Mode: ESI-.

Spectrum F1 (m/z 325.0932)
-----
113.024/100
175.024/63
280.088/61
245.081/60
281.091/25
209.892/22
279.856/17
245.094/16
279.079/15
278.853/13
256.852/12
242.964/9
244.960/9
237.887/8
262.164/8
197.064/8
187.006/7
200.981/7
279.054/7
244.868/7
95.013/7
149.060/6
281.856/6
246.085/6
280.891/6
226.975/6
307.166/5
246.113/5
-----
Ion C15H17O8-, likely [M-H]- of C15H18O8; structure open. This scan alone may not settle the call. Collision energy 35.
Assigned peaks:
  245.081: C14H13O4-
  175.024: C6H7O6-
  149.060: C9H9O2-
  113.024: C5H5O3-
  95.013: C5H3O2-

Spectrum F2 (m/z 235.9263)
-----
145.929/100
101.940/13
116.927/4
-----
Reads as inorganic or metal-containing ion. Collision energy 35.

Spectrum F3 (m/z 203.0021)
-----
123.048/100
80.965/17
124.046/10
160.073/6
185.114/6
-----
The ion is C7H7O5S-. This scan alone may not settle the call. Some main peaks are unassigned, so the spectrum may be mixed. Collision energy 35.

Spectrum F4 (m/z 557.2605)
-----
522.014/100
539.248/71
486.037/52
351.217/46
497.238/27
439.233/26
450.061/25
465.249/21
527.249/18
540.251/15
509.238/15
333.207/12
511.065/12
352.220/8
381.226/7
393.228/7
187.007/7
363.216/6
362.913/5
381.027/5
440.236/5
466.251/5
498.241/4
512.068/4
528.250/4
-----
Tentative composition C27H41O12-. Collision energy 35.
Assigned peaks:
  539.248: C27H39O11-
  527.249: C26H39O11-
  509.238: C26H37O10-
  497.238: C25H37O10-
  465.249: C25H37O8-
  439.233: C23H35O8-
  393.228: C22H33O6-
  351.217: C20H31O5-
  333.207: C20H29O4-

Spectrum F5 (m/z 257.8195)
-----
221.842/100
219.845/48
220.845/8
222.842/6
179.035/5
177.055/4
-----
Reads as inorganic or metal-containing ion. Collision energy 35.

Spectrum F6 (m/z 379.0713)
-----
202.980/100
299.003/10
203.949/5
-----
Reads as inorganic or metal-containing ion. Collision energy 35.

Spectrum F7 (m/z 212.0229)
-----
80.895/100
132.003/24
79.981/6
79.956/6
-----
Reads as inorganic or metal-containing ion. Collision energy 35.

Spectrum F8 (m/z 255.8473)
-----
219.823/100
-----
Reads as inorganic or metal-containing ion. This scan alone may not settle the call. Collision energy 35.

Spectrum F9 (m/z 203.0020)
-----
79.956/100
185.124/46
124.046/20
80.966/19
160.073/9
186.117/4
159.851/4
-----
Ion C7H7O5S-, likely [M-H]- of C7H8O5S; structure open. Collision energy 35.

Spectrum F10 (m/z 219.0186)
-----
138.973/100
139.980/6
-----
Reads as inorganic or metal-containing ion. Collision energy 35.

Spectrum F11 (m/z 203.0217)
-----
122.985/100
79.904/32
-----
Reads as inorganic or metal-containing ion. Collision energy 35.

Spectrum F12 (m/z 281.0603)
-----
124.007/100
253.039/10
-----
Ion C12H13N2O4S-, likely [M-H]- of C12H14N2O4S; structure open. Collision energy 35.
Assigned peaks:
  124.007: C2H6NO3S-
Chance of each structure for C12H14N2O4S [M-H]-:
  O=C(Cc1c[nH]c2ccccc12)NCCS(=O)(=O)O (in silico): 0.15
  other: 0.85

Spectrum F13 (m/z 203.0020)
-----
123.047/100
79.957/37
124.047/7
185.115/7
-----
Ion C7H7O5S-, likely [M-H]- of C7H8O5S; structure open. Some main peaks are unassigned, so the spectrum may be mixed. Collision energy 35.

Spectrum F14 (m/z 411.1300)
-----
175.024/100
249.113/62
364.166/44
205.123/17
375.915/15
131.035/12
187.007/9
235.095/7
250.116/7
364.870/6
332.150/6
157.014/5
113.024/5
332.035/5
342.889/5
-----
Ion C19H23O10-, likely [M-H]- of C19H24O10; structure open. Collision energy 35.
Assigned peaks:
  249.113: C14H17O4-
  205.123: C13H17O2-
  175.024: C6H7O6-
  157.014: C6H5O5-
  131.035: C5H7O4-
  113.024: C5H5O3-

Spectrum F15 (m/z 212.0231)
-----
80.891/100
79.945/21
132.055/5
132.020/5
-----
Reads as inorganic or metal-containing ion. Collision energy 35.
